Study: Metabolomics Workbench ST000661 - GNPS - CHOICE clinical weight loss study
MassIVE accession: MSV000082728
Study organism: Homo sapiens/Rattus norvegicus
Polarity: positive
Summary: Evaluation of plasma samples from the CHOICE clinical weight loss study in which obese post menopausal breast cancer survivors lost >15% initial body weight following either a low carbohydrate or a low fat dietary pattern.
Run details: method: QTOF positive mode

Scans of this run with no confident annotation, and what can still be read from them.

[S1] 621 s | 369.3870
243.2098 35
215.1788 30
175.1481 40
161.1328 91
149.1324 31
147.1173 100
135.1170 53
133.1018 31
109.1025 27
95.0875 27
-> Small ions: 161.1328 C12H17+, 149.1324 C11H17+, 147.1173 C11H15+, 135.1170 C10H15+, 133.1018 C10H13+.

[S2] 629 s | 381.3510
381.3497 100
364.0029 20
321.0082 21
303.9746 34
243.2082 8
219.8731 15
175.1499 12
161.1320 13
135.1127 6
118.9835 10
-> Small ions: 161.1320 C12H17+, 135.1127 C5H15N2O2+.

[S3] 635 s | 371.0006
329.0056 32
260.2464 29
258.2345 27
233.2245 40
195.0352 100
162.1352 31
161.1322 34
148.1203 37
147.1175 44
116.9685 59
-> Small ions: 161.1322 C12H17+, 147.1175 C11H15+.

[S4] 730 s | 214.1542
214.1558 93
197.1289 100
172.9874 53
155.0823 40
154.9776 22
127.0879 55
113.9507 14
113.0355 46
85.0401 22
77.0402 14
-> Losses from the precursor: NH3 to 197.1289, C3H9N to 155.0823. Small ions: 85.0401 C3H5N2O+.

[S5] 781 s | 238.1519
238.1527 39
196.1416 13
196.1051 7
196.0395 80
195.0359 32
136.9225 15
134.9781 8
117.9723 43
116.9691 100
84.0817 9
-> Losses from the precursor: C2H2O to 196.1416. Small ions: 84.0817 C5H10N+.
